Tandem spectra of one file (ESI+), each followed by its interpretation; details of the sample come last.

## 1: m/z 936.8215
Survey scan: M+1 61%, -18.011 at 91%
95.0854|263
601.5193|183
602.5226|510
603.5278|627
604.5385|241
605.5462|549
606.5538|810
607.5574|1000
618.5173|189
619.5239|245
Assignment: Best ion formula, uncertain: C57H110NO8+. Retention 674 s. Energy setting: 35.

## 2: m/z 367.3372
81.0697|387 <C6H9+>
107.0855|273 <C8H11+>
145.1010|474 <C11H13+>
159.1169|406 <C12H15+>
228.1561|277
367.3372|1000 <precursor>
Assignment: [M+H-2H2O]+ of C27H46O2; a weak lead is 4beta-hydroxy-cholesterol (LMST01010014), CC(C)CCCC(C)C1CCC2C3CC=C4C(O)C(O)CCC4(C)C3CCC12C or something close to it. A better scan would help confirm this. Retention 675 s. Energy setting: 35.
Structure candidates for C27H46O2 [M+H-2H2O]+, most likely first: 0.28 4beta-hydroxy-cholesterol (LMST01010014), CC(C)CCCC(C)C1CCC2C3CC=C4C(O)C(O)CCC4(C)C3CCC12C | 0.09 7alpha-Hydroxycholesterol, CC(C)CCCC(C)C1CCC2C3C(O)C=C4CC(O)CCC4(C)C3CCC12C | 0.07 CC(C)CCCC(C)C1CCC2C3CC(O)C4=CC(O)CCC4(C)C3CCC12C | 0.05 20S-Hydroxycholesterol, CC(C)CCCC(C)(O)C1CCC2C3CC=C4CC(O)CCC4(C)C3CCC21C | 0.04 CC(C)CCCC(C)C1CCC2C3CC=C4CC(O)CCC4(C)C3C(O)CC12C | 0.47 other

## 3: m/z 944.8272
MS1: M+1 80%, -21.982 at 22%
95.0853|71 <C7H11+>
109.1010|90 <C8H13+>
151.1114|78 <C10H15O+>
277.2159|617 <C18H29O2+>
351.2527|80 <C21H35O4+>
603.5353|215 <C39H71O4+>
605.5507|493 <C39H73O4+>
615.4983|1000 <C39H67O5+>
617.5132|795 <C39H69O5+>
645.5453|250 <C41H73O5+>
Assignment: Best ion formula, uncertain: C59H110NO7+. Retention 675 s. Energy setting: 35.

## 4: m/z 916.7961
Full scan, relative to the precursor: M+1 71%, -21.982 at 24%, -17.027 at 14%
95.0853|99 <C7H11+>
109.1010|61 <C8H13+>
135.1165|56
277.2161|218 <C18H29O2+>
493.3897|53 <C30H53O5+>
599.5034|111 <C39H67O4+>
603.5347|576 <C39H71O4+>
605.5500|155 <C39H73O4+>
615.4982|371 <C39H67O5+>
617.5139|1000 <C39H69O5+>
Assignment: Best ion formula, uncertain: C57H106NO7+. Retention 676 s. Energy setting: 35.

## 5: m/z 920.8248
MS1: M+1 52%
95.0853|142 <C7H11+>
109.1009|103 <C8H13+>
263.2368|136 <C18H31O+>
341.3050|90 <C21H41O3+>
601.5192|1000
603.5347|599 <C39H71O4+>
605.5505|725 <C39H73O4+>
629.5510|98
867.7816|80 <C57H103O5+ loss of 2 H2O + NH3>
885.7911|360 <C57H105O6+ loss of H2O + NH3>
Assignment: Ion formula C57H110NO7+; adduct and structure open. Class: Glycerolipids. Retention 676 s. Energy setting: 35.

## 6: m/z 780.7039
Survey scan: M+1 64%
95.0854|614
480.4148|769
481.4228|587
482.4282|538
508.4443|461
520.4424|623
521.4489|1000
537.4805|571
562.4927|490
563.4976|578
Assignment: Best ion formula, uncertain: C48H94NO6+. Retention 676 s. Energy setting: 35.

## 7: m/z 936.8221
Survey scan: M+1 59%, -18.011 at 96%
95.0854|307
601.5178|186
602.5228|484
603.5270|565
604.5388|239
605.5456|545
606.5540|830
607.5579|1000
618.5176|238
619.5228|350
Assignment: Best ion formula, uncertain: C57H110NO8+. Retention 677 s. Energy setting: 35.

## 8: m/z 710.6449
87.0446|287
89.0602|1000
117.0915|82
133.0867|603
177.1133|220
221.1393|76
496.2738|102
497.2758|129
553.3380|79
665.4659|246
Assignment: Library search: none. Formula: undetermined. Small ions: 117.0915 C6H13O2+, 89.0602 C4H9O2+, 87.0446 C4H7O2+. Often a marker: 89.0602 (polyethylene glycol unit); isomers are possible. The spectrum may be mixed. Retention 677 s. Energy setting: 35.

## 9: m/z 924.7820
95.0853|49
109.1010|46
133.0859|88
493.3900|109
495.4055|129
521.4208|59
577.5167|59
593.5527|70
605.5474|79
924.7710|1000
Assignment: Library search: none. Formula: undetermined. Small ions: 109.1010 C8H13+, 95.0853 C7H11+. The spectrum may be mixed. Retention 678 s. Energy setting: 35.

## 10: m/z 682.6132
85.1011|82 <C6H13+>
87.0439|213 <C4H7O2+>
89.0595|1000
117.0909|101 <C6H13O2+>
133.0858|720
134.0891|116
177.1121|238
221.1379|133
367.3372|82
369.3520|154 <C27H45+>
Assignment: Probably CE 18:2;O, C45H76O3, as [M+NH4]+. The spectrum may be mixed. Retention 678 s. Energy setting: 35.

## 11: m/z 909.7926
95.0854|470 <C7H11+>
133.0857|1000
177.1121|493
221.1384|448
299.2002|521 <C20H27O2+>
575.5023|459 <C37H67O4+>
576.5067|424
577.5194|433 <C37H69O4+>
578.5227|902
892.7086|734
Assignment: Best ion formula, uncertain: C59H105O6+. The spectrum may be mixed. Retention 678 s. Energy setting: 35.

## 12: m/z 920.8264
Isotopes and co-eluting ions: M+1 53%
95.0853|146 <C7H11+>
109.1009|101 <C8H13+>
263.2369|147 <C18H31O+>
341.3056|75 <C21H41O3+>
577.5193|67 <C37H69O4+>
601.5192|1000
603.5349|440 <C39H71O4+>
605.5501|808 <C39H73O4+>
867.7789|68 <C57H103O5+ loss of 2 H2O + NH3>
885.7902|319 <C57H105O6+ loss of H2O + NH3>
Assignment: Ion formula C57H110NO7+; adduct and structure open. Class: Glycerolipids. Retention 679 s. Energy setting: 35.

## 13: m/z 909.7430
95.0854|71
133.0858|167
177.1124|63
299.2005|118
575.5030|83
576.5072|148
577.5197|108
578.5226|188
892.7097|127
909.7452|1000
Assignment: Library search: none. Formula: undetermined. Small ions: 95.0854 C7H11+. The spectrum may be mixed. Retention 679 s. Energy setting: 35.

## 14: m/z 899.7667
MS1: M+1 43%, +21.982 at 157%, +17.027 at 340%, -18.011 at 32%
95.0854|17 <C7H11+>
99.9728|15
99.9762|25
321.2401|40
579.5374|16
615.4944|52 <C39H67O5+>
617.5115|37 <C39H69O5+>
643.5262|41 <C41H71O5+>
769.6318|39 <C49H85O6+ loss of C8H18O>
899.7641|1000 <precursor>
Assignment: Best ion formula, uncertain: C57H103O7+. Another ion of the same compound would help confirm this. Retention 682 s. Energy setting: 35.

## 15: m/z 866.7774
95.0854|116 <C7H11+>
109.1012|132 <C8H13+>
133.0857|525
177.1120|255
523.4700|112 <C33H63O4+>
551.5034|1000 <C35H67O4+>
575.5027|577
577.5172|215 <C37H69O4+>
579.5332|130 <C37H71O4+>
593.5128|819 <C37H69O5+>
Assignment: Likely formula C53H100O7 ([M+NH4]+, ion C53H104NO7+). The spectrum may be mixed. Retention 682 s. Energy setting: 35.

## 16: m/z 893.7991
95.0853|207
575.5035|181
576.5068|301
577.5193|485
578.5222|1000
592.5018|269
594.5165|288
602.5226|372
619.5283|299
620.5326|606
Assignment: Ion formula C55H106NO7+; adduct and structure open. The selected precursor is its M+1 isotope peak. Retention 682 s. Energy setting: 35.

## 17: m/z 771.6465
87.0439|41 <C4H7O2+>
89.0595|214
133.0858|187
177.1120|97
221.1380|38
385.3182|40
489.3583|38
545.8284|44
555.5044|40
771.6451|1000 <precursor>
Assignment: Likely formula C47H88O6 ([M+Na]+, ion C47H88NaO6+). Class: Glycerolipids. A better scan would help confirm this. The spectrum may be mixed. Retention 683 s. Energy setting: 35.

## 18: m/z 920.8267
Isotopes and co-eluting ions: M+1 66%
95.0853|150 <C7H11+>
109.1009|93 <C8H13+>
121.1009|78
263.2367|127 <C18H31O+>
341.3049|91 <C21H41O3+>
601.5192|1000
603.5345|378 <C39H71O4+>
605.5503|950 <C39H73O4+>
619.5255|76
885.7891|341 <C57H105O6+ loss of H2O + NH3>
Assignment: Ion formula C57H110NO7+; adduct and structure open. Class: Glycerolipids. Retention 683 s. Energy setting: 35.

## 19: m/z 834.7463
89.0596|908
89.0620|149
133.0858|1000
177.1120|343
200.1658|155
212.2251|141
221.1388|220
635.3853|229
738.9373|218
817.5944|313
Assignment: Best ion formula, uncertain: C52H98NO6+. Retention 683 s. Energy setting: 35.

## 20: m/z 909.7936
133.0857|783
177.1120|493
221.1385|145
313.2741|230 <C19H37O3+>
339.2897|340 <C21H39O3+>
340.2935|225
577.5180|514 <C37H69O4+>
578.5215|1000
603.5345|165 <C39H71O4+>
773.6582|196
Assignment: Best ion formula, uncertain: C59H105O6+. A better scan would help confirm this. The spectrum may be mixed. Retention 685 s. Energy setting: 35.

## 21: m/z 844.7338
89.0595|1000
117.0908|264 <C6H13O2+>
133.0857|840
177.1121|440
523.4635|289
547.4713|623 <C35H63O4+>
573.4874|801 <C37H65O4+>
576.5078|285 <C37H68O4+•>
577.5114|360
601.5189|245 <C39H69O4+>
Assignment: Likely formula C53H94O6 ([M+NH4]+, ion C53H98NO6+). A better scan would help confirm this. The spectrum may be mixed. Retention 686 s. Energy setting: 35.

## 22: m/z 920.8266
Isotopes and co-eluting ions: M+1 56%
95.0854|244 <C7H11+>
599.5040|265
601.5193|1000
603.5322|561 <C39H71O4+>
604.5379|267
605.5490|952 <C39H73O4+>
619.5268|288 <C39H71O5+>
620.5338|279 <C39H72O5+•>
621.5374|382
885.7880|317 <C57H105O6+ loss of H2O + NH3>
Assignment: Ion formula C57H110NO7+; adduct and structure open. Class: Glycerolipids. Retention 686 s. Energy setting: 35.

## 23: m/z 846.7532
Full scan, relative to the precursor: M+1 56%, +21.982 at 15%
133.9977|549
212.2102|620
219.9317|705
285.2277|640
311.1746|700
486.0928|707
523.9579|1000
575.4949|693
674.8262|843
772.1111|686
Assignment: Ion formula C53H100NO6+; adduct and structure open. A better scan would help confirm this. Some main peaks are unassigned, so the spectrum may be mixed. Retention 687 s. Energy setting: 35.

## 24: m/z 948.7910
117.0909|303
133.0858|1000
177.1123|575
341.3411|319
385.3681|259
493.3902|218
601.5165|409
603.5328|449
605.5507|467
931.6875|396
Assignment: Best ion formula, uncertain: C61H104NO6+. The selected precursor is its M+2 isotope peak. The spectrum may be mixed. Retention 687 s. Energy setting: 35.

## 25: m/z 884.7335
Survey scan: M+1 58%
95.0854|71 <C7H11+>
109.0646|54 <C7H9O+>
161.0959|85 <C11H13O+>
273.1849|880 <C18H25O2+>
329.2110|140 <C21H29O3+>
577.5189|539 <C37H69O4+>
585.4514|320 <C37H61O5+>
611.4668|373 <C39H63O5+>
849.6970|56 <C55H93O6+ loss of H2O + NH3>
867.7065|1000 <C55H95O7+ loss of NH3>
Assignment: Best ion formula, uncertain: C55H98NO7+. Retention 688 s. Energy setting: 35.

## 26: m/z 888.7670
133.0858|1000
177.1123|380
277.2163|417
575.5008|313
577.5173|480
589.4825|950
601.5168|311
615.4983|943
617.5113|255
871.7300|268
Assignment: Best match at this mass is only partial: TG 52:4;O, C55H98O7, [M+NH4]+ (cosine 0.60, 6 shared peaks). Formula: undetermined. The spectrum may be mixed. Retention 690 s. Energy setting: 35.

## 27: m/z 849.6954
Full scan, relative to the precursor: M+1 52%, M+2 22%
95.0853|14 <C7H11+>
109.1009|8 <C8H13+>
121.1010|12
547.4722|26 <C35H63O4+>
567.4389|8
569.4536|27
573.4886|18 <C37H65O4+>
595.4702|24
623.5021|7
849.6941|1000 <precursor>
Assignment: Best ion formula, uncertain: C53H94NaO6+. Retention 692 s. Energy setting: 35.

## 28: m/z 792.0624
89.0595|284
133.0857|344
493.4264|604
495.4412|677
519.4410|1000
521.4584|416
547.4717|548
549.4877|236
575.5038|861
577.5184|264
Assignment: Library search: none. Formula: undetermined. Small ions: 89.0595 C4H9O2+. Often a marker: 89.0595 (polyethylene glycol unit); isomers are possible. The spectrum may be mixed. Retention 692 s. Energy setting: 35.

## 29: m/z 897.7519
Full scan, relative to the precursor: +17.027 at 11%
95.0853|9 <C7H11+>
109.1010|7 <C8H13+>
121.1010|7
321.2399|62 <C18H34NaO3+>
577.5184|16 <C37H69O4+>
599.5022|15
600.5071|17
615.4969|51
641.5117|77 <C39H70NaO5+>
897.7515|1000 <precursor>
Assignment: Best ion formula, uncertain: C55H102NaO7+. Retention 692 s. Energy setting: 35.

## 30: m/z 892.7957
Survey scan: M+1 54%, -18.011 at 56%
95.0856|143 <C7H11+>
109.1013|101 <C8H13+>
477.3947|89 <C30H53O4+>
493.3895|107 <C30H53O5+>
575.5036|293 <C37H67O4+>
577.5192|1000 <C37H69O4+>
593.5145|246 <C37H69O5+>
601.5195|352
619.5298|490 <C39H71O5+>
824.6805|114
Assignment: Likely formula C55H102O7 ([M+NH4]+, ion C55H106NO7+). Retention 693 s. Energy setting: 35.

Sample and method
Organism: Homo sapiens
Mass spectrometer: Obitrap ID-X Tribrid
Study design: Human tibial bone from four body donors was sampled fresh and again after skeletonisation outdoors at several post-mortem intervals. Metabolomics and lipidomics were run to find markers that separate fresh from decomposed bone and estimate the post-mortem interval.
Method: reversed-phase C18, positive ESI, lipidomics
Material: tibial bone
Decomposition stage: Skeletonised
Clinical group: deceased body donor
Time: 872 days post-mortem
Data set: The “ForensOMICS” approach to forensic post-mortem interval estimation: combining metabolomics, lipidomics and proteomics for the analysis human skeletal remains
